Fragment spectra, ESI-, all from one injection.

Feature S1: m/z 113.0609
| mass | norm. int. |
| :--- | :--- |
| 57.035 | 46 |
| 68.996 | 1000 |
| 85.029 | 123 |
Precursor loses C2H4 to 85.029. Low-mass fragments fit 85.029 C4H5O2-. Energy setting: 27.5.

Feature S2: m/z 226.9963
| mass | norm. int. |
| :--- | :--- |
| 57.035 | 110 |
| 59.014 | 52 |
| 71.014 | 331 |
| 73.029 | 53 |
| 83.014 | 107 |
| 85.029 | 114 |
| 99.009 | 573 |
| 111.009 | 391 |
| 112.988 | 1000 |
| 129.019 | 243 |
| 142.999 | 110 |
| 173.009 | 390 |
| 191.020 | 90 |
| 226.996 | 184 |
C6H8ClO7-; most likely C6H9ClO7 as [M-H]-. No structure assigned. Estimated probability 0.81. Energy setting: 27.5.
Possible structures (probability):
O=C1OC(C(O)CO)C2(O)OC12O as [M+Cl]-, p=0.08
5-[(1S)-1,2-dihydroxyethyl]-4-hydroperoxyoxolane-2,3-dione, O=C1OC(C(O)CO)C(OO)C1=O as [M+Cl]-, p=0.07
5-[(1S)-1,2-dihydroxyethyl]-3,3-dihydroxyoxolane-2,4-dione, O=C1OC(C(O)CO)C(=O)C1(O)O as [M+Cl]-, p=0.06
O=C(O)C(O)C(O)C(Cl)C(O)C(=O)O as [M-H]- (in silico), p=0.04
none of these, p=0.75

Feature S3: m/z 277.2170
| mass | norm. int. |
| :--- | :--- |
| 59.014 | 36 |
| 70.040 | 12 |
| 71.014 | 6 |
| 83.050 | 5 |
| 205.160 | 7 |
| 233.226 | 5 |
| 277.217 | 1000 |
Assigned ions: 205.160 C14H21O-, 71.014 C3H3O2-, 59.014 C2H3O2-. C18H29O2-; most likely C18H30O2 as [M-H]-. No structure assigned. Likely class: Fatty Acyls. Estimated probability 0.96. Energy setting: 27.5.

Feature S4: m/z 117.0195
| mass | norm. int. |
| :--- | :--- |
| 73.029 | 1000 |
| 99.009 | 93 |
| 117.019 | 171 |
Precursor loses CO2 to 73.029. Fragment formulas: 99.009 C4H3O3-, 73.029 C3H5O2-. Likely Succinic acid, O=C(O)CCC(=O)O (C4H6O4, [M-H]-). Estimated probability 0.73. Energy setting: 27.5.
Possible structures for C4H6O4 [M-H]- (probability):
Succinic acid, O=C(O)CCC(=O)O, p=0.73
none of these, p=0.27

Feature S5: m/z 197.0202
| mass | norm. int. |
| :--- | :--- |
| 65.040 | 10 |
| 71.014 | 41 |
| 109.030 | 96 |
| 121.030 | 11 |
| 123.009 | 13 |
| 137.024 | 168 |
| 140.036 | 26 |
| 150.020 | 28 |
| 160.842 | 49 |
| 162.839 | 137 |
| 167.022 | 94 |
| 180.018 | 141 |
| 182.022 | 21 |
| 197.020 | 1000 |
Ion formula C7H5N2O5-; adduct and structure open. Energy setting: 27.5.

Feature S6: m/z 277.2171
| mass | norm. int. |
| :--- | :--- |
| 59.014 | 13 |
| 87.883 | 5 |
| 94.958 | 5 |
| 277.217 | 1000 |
C18H29O2-; most likely C18H30O2 as [M-H]-. No structure assigned. Estimated probability 0.82. Energy setting: 27.5.

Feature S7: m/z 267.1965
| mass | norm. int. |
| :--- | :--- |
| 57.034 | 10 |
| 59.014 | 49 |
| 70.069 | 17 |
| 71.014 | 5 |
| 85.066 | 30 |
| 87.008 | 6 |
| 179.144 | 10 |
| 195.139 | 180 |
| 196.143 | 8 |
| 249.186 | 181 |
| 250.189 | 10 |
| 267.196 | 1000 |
Precursor loses H2O to 249.186. Fragments: 249.186 C16H25O2-, 195.139 C12H19O2-, 59.014 C2H3O2-. Tentatively the lipid FA 16:2;O (C16H28O3, [M-H]-). Estimated probability 0.62. Energy setting: 27.5.

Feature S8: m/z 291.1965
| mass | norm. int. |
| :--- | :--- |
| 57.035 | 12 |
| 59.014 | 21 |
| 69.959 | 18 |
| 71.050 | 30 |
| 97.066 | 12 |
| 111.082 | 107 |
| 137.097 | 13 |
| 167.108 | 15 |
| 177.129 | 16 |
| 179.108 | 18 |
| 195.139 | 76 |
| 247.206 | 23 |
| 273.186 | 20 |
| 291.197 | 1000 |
Precursor loses H2O to 273.186, CO2 to 247.206. C18H27O3-; most likely C18H28O3 as [M-H]-. No structure assigned. Likely class: Fatty Acyls. Estimated probability 0.98. Energy setting: 27.5.

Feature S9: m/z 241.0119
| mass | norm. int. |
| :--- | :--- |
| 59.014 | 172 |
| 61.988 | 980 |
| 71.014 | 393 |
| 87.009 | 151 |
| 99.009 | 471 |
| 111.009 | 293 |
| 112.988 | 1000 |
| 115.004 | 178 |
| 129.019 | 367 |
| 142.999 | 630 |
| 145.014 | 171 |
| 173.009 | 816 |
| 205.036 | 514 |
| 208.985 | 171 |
Precursor loses CH4O to 208.985, HCl to 205.036. Low-mass fragments fit 142.999 C5H3O5-, 115.004 C4H3O4-, 111.009 C5H3O3-, 99.009 C4H3O3-, 87.009 C3H3O3-, 71.014 C3H3O2-, 59.014 C2H3O2-. Energy setting: 27.5.

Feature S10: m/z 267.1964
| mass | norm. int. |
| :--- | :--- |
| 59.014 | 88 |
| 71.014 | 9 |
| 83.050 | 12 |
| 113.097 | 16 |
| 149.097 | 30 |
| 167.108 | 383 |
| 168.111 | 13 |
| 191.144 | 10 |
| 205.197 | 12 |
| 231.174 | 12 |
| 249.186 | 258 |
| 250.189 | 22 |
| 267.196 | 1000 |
Precursor loses H2O to 249.186. Tentatively the lipid FA 16:2;O (C16H28O3, [M-H]-). Estimated probability 0.70. Energy setting: 27.5.

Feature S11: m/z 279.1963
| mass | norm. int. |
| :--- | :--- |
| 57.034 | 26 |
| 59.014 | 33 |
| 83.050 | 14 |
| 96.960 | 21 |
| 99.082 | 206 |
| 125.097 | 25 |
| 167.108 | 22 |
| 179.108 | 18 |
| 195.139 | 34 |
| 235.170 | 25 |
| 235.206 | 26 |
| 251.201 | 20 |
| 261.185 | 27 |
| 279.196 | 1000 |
Precursor loses H2O to 261.185, CO2 to 235.206. Likely the lipid FA 17:3;O (C17H28O3, [M-H]-). Estimated probability 0.73. Energy setting: 27.5.

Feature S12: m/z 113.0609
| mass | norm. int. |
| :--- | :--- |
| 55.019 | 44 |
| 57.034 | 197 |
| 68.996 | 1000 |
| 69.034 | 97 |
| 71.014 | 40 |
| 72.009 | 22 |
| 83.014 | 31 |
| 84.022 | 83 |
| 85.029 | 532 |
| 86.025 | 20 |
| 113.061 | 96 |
Precursor loses C2H4 to 85.029. Ion formula C6H9O2-; adduct and structure open. Some main peaks are unassigned, so the spectrum may be mixed. Energy setting: 27.5.

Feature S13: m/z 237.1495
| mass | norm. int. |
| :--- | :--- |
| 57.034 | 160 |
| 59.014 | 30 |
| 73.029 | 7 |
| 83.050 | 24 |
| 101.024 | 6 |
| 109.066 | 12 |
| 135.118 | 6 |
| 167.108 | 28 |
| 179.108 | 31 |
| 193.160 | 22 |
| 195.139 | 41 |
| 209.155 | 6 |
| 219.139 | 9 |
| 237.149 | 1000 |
Precursor loses C2H2O to 195.139, CO2 to 193.160. Tentatively the lipid FA 14:3;O (C14H22O3, [M-H]-). Estimated probability 0.51. Energy setting: 27.5.

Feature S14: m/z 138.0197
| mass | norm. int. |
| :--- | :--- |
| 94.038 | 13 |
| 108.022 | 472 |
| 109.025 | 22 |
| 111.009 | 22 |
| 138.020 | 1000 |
C6H4NO3-; most likely C6H5NO3 as [M-H]-. No structure assigned. Energy setting: 27.5.

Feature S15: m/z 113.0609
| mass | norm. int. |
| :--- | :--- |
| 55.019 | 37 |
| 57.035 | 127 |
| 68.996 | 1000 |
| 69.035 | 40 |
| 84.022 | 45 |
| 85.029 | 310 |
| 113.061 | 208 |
Precursor loses C2H4 to 85.029. Fragment formulas: 85.029 C4H5O2-, 69.035 C4H5O-, 57.035 C3H5O-. Ion formula C6H9O2-; adduct and structure open. Some main peaks are unassigned, so the spectrum may be mixed. Energy setting: 27.5.

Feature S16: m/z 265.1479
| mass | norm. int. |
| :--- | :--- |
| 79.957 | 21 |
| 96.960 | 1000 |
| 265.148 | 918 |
Likely Dodecyl sulfate, CCCCCCCCCCCCOS(=O)(=O)O or a close isomer (C12H26O4S, [M-H]-). Likely class: Organic sulfuric acids and derivatives. Estimated probability 0.80. Energy setting: 27.5.
Possible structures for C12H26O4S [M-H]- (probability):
Dodecyl sulfate, CCCCCCCCCCCCOS(=O)(=O)O, p=0.80
none of these, p=0.20

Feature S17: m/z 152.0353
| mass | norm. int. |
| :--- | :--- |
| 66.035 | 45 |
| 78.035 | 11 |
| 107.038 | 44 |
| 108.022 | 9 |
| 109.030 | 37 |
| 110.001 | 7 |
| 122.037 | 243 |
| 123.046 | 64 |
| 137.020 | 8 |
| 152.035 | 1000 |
Precursor loses HNCO to 109.030, C3H2O3 to 66.035. Ion formula C7H6NO3-; adduct and structure open. Energy setting: 27.5.

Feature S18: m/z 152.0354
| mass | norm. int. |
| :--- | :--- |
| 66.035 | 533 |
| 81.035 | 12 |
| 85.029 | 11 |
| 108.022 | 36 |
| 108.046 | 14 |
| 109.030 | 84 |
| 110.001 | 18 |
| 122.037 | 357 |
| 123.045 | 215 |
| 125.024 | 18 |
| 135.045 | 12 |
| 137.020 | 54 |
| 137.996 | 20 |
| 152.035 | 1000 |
Precursor loses HNCO to 109.030, C3H2O3 to 66.035. C7H6NO3-; most likely C7H7NO3 as [M-H]-. No structure assigned. Energy setting: 27.5.

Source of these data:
Organism listed for the study: Boehmeria nivea
MS platform: Q Exactive
Project: Reference metabolome of Boehmeria nivea, several tissues, redundant spectra removed
